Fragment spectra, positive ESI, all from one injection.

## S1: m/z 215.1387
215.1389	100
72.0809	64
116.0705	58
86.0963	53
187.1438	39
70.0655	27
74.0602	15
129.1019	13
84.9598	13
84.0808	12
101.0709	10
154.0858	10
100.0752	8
Composition C10H19N2O3+; not identified further. Class: Carboxylic acids and derivatives. This scan alone may not settle the call. Eluted at 0.5 min.
Annotated peaks: 215.1389 = C10H19N2O3+ precursor; 187.1438 = C9H19N2O2+; 154.0858 = C8H12NO2+; 129.1019 = C6H13N2O+; 116.0705 = C5H10NO2+; 101.0709 = C4H9N2O+; 100.0752 = C5H10NO+; 86.0963 = C5H12N+; 84.0808 = C5H10N+; 74.0602 = C3H8NO+; 72.0809 = C4H10N+; 70.0655 = C4H8N+

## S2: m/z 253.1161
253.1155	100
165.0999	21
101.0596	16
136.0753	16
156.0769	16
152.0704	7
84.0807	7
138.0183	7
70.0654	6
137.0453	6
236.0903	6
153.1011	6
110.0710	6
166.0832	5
Tentatively N,N'-Diacetyl-lysine, CC(=O)NCCCCC(NC(C)=O)C(=O)O (C10H18N2O4, [M+Na]+). Class: Carboxylic acids and derivatives. This scan alone may not settle the call. Eluted at 0.5 min.
Ranked candidates for C10H18N2O4 [M+Na]+: N,N'-Diacetyl-lysine, CC(=O)NCCCCC(NC(C)=O)C(=O)O, p=67%; something else, p=33%
Annotated peaks: 253.1155 = C10H18N2NaO4+ precursor; 166.0832 = C7H13NNaO2+; 165.0999 = C7H14N2NaO+; 153.1011 = C8H13N2O+; 152.0704 = C8H10NO2+; 138.0183 = C6H4NO3+; 136.0753 = C8H10NO+; 101.0596 = C5H9O2+; 84.0807 = C5H10N+; 70.0654 = C4H8N+

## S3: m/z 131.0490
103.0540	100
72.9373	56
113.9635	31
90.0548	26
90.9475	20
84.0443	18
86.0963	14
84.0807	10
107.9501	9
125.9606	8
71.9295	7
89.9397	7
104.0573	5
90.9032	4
Precursor loses CO to 103.0540. Small ions: 103.0540 C8H7+, 84.0807 C5H10N+. Eluted at 0.5 min.

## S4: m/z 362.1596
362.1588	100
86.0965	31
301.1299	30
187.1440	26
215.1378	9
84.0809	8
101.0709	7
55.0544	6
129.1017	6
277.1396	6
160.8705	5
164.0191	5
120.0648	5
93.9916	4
Small ions: 129.1017 C6H13N2O+, 120.0648 C4H10NO3+, 101.0709 C4H9N2O+, 86.0965 C5H12N+, 84.0809 C5H10N+, 55.0544 C4H7+. Commonly read as 86.0965 (leucine or isoleucine immonium), 84.0809 (lysine or pipecolate immonium), though other structures fit. Eluted at 0.5 min.

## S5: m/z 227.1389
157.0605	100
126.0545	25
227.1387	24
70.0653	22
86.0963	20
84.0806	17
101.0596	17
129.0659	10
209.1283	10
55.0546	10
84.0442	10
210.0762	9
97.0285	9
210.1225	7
[M+H]+ of C11H18N2O3, probably pentobarbital, CCCC(C)C1(CC)C(=O)NC(=O)NC1=O. Eluted at 0.5 min.
Ranked candidates for C11H18N2O3 [M+H]+: pentobarbital, CCCC(C)C1(CC)C(=O)NC(=O)NC1=O, p=87%; something else, p=13%
Annotated peaks: 227.1387 = C11H19N2O3+ precursor; 209.1283 = C11H17N2O2+; 157.0605 = C6H9N2O3+ (*C1(CC)C(=O)NC(=O)NC1=O); 129.0659 = C5H9N2O2+; 126.0545 = C6H8NO2+; 101.0596 = C5H9O2+; 97.0285 = C5H5O2+; 86.0963 = C5H12N+; 84.0806 = C5H10N+; 84.0442 = C4H6NO+; 70.0653 = C4H8N+; 55.0546 = C4H7+

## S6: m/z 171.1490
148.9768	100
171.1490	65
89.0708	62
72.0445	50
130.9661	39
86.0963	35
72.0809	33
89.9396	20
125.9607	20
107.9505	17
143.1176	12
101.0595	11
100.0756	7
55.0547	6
Tentative composition C9H19N2O+. Eluted at 0.5 min.

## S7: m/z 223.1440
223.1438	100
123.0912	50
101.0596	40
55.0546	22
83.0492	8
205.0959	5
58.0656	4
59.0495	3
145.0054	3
Tentative composition C12H19N2O2+. Eluted at 0.5 min.
Annotated peaks: 223.1438 = C12H19N2O2+ precursor; 123.0912 = C7H11N2+; 101.0596 = C5H9O2+; 83.0492 = C5H7O+; 59.0495 = C3H7O+; 58.0656 = C3H8N+; 55.0546 = C4H7+

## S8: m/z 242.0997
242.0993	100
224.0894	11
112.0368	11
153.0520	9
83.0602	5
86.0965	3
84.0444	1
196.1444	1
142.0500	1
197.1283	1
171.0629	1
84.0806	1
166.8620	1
[M+Na]+ of C9H17NO5, probably pantothenic acid, CC(C)(CO)C(O)C(=O)NCCC(=O)O. Class: Organooxygen compounds. Eluted at 0.5 min.
Ranked candidates for C9H17NO5 [M+Na]+: pantothenic acid, CC(C)(CO)C(O)C(=O)NCCC(=O)O, p=88%; something else, p=12%
Annotated peaks: 242.0993 = C9H17NNaO5+ precursor; 224.0894 = C9H15NNaO4+; 171.0629 = C6H12NaO4+; 153.0520 = C6H10NaO3+; 142.0500 = C6H8NO3+; 112.0368 = C3H7NNaO2+; 86.0965 = C5H12N+; 84.0806 = C5H10N+; 84.0444 = C4H6NO+

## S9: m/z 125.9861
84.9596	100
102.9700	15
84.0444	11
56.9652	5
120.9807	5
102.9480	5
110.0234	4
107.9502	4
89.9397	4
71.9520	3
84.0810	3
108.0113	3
Likely calcium adduct ion: CaC3H4NO2+. Eluted at 0.6 min.

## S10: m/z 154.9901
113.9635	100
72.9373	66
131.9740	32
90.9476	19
Likely inorganic or metal-containing ion. Eluted at 0.6 min.

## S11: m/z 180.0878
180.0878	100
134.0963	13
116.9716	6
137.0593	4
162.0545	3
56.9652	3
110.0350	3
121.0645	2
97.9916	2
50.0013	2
Small ions: 134.0963 C9H12N+, 121.0645 C8H9O+, 110.0350 C4H4N3O+. Eluted at 0.6 min.

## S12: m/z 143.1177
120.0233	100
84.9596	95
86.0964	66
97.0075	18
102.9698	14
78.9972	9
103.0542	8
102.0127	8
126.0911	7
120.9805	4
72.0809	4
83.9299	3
C7H15N2O+; most likely C7H14N2O as [M+H]+. No structure assigned. Some main peaks are unassigned, so the spectrum may be mixed. Eluted at 0.6 min.

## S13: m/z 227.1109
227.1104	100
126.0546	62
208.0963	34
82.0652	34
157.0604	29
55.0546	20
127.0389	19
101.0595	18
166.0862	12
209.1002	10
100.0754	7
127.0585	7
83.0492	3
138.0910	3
Composition C11H16NO4+; not identified further. The selected precursor is its M+1 isotope peak. Eluted at 0.6 min.

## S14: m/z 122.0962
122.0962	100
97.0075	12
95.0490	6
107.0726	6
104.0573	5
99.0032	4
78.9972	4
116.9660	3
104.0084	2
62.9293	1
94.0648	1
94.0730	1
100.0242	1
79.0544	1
Tentative composition C8H12N+. Eluted at 0.6 min.

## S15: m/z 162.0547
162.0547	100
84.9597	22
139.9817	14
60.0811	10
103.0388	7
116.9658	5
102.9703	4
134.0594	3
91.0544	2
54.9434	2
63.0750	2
Composition C9H8NO2+; not identified further. Eluted at 0.6 min.

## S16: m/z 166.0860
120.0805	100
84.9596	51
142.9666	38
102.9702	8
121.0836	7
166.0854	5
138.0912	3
[M+H]+ of C9H11NO2, probably Phenylalanine, NC(Cc1ccccc1)C(=O)O. Eluted at 0.6 min.
Ranked candidates for C9H11NO2 [M+H]+: Phenylalanine, NC(Cc1ccccc1)C(=O)O, p=86%; something else, p=14%
Annotated peaks: 166.0854 = C9H12NO2+ precursor; 120.0805 = C8H10N+ phenylalanine immonium

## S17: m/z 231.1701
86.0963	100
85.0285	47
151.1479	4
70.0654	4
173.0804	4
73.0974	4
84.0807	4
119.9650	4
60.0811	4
C11H23N2O3+; most likely C11H22N2O3 as [M+H]+. No structure assigned. Class: Carboxylic acids and derivatives. Eluted at 0.7 min.
Ranked candidates for C11H22N2O3 [M+H]+: H-Ile-Val-OH, CCC(C)C(N)C(=O)NC(C(=O)O)C(C)C, p=11%; Leucylvaline, CC(C)CC(N)C(=O)NC(C(=O)O)C(C)C, p=5%; something else, p=84%
Annotated peaks: 86.0963 = C5H12N+; 85.0285 = C4H5O2+; 70.0654 = C4H8N+

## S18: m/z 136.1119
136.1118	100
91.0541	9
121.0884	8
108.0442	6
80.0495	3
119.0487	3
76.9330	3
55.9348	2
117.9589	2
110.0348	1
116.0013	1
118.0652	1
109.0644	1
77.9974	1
Composition C9H14N+; not identified further. Eluted at 0.7 min.

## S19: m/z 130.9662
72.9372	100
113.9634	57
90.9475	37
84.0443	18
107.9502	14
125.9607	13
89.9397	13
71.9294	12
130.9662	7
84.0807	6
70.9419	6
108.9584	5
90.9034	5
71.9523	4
Likely inorganic or metal-containing ion. Eluted at 0.7 min.

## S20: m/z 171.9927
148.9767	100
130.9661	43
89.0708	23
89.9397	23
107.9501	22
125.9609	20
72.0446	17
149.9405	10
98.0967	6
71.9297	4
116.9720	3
Likely inorganic or metal-containing ion. Eluted at 0.7 min.

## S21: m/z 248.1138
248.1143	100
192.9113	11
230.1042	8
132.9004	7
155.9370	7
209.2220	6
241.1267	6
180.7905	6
Tentative composition C11H14N5O2+. This scan alone may not settle the call. Eluted at 0.8 min.

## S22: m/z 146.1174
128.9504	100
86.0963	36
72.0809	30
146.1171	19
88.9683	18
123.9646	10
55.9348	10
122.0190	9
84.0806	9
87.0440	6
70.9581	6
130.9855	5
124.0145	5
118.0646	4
Composition C7H16NO2+; not identified further. Some main peaks are unassigned, so the spectrum may be mixed. Eluted at 0.8 min.

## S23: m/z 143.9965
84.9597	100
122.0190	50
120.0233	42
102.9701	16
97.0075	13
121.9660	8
Likely inorganic or metal-containing ion. This scan alone may not settle the call. Eluted at 0.8 min.

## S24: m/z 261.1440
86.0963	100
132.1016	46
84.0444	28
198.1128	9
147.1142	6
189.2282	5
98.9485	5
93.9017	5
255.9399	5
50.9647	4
[M+H]+ of C11H20N2O5; a weak lead is gamma-Glutamylleucine, CC(C)CC(NC(=O)CCC(N)C(=O)O)C(=O)O or something close to it. Class: Carboxylic acids and derivatives. Eluted at 0.9 min.
Ranked candidates for C11H20N2O5 [M+H]+: gamma-Glutamylleucine, CC(C)CC(NC(=O)CCC(N)C(=O)O)C(=O)O, p=56%; gamma-Glu-Ile, CCC(C)C(NC(=O)CCC(N)C(=O)O)C(=O)O, p=15%; 2-[[(4S)-4-amino-4-carboxybutanoyl]amino]hexanoic acid, CCCCC(NC(=O)CCC(N)C(=O)O)C(=O)O, p=8%; something else, p=21%
Annotated peaks: 198.1128 = C10H16NO3+; 132.1016 = C6H14NO2+; 86.0963 = C5H12N+; 84.0444 = C4H6NO+

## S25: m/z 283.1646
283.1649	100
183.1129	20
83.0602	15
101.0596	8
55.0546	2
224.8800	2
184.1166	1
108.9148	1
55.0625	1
Tentative composition C14H23N2O4+. Eluted at 1.0 min.
Ranked candidates for C14H23N2O4 [M]+: Cc1n(CCCCC(=O)O)cc[n+]1CCCCC(=O)O (in silico), p=16%; something else, p=84%
Annotated peaks: 283.1649 = C14H23N2O4+ precursor; 183.1129 = C9H15N2O2+; 101.0596 = C5H9O2+; 83.0602 = C4H7N2+; 55.0546 = C4H7+

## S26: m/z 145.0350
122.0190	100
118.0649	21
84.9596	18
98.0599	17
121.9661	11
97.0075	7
No confident match or formula. Eluted at 1.0 min.

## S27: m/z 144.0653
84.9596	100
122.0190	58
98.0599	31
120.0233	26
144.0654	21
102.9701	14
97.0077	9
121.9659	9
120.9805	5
Tentative composition C6H10NO3+. The call may need more than this one scan. Some main peaks are unassigned, so the spectrum may be mixed. Eluted at 1.0 min.

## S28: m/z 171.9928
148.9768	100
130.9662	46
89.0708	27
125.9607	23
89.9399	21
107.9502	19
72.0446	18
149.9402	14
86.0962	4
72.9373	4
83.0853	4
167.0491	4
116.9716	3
Likely inorganic or metal-containing ion. Eluted at 1.1 min.

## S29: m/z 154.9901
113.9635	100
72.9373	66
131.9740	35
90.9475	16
Likely inorganic or metal-containing ion. Eluted at 1.1 min.

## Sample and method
Sample origin: Rattus norvegicus
Instrument: Q Exactive
Run details: material: cecum; extract: 50% MeOH; setting: site MI; method: C18 reverse phase, positive mode, Q Exactive
Project: CMI - SEED - Cecum Metabolomics
Tags: rat, cecum, SEED, CMI
MassIVE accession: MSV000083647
